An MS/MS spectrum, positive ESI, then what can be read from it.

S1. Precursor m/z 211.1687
175.1458 (100);
211.1684 (76) "precursor";
193.1584 (69) "C13H21O+ (H2O lost)";
99.0433 (42) "C5H7O2+";
135.1167 (38) "C10H15+ (C3H8O2 lost)";
149.0601 (35);
93.0672 (25);
109.1004 (24) "C8H13+";
136.1167 (22);
105.0695 (21) "C8H9+";
152.1199 (20);
95.0822 (16);
81.0705 (13) "C6H9+";
107.0852 (11) "C8H11+";
193.0859 (10);
97.1000 (9) "C7H13+";
125.9859 (9);
125.0831 (8);
91.0530 (7) "C7H7+";
208.2102 (7);
134.1020 (6);
194.1624 (5);
109.9320 (3);
121.0979 (3);
178.1960 (3)
Annotation: Likely formula C13H22O2 ([M+H]+, ion C13H23O2+). Estimated probability 0.85. Retention 3.9 min.

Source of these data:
Source: Homo sapiens
Mass spectrometer: maXis
Preparation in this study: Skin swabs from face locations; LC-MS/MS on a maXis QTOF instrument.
Material: facial skin swab
Treatment: Colgate facial cleanser
Time: day 1, 8 hours after first use
Title: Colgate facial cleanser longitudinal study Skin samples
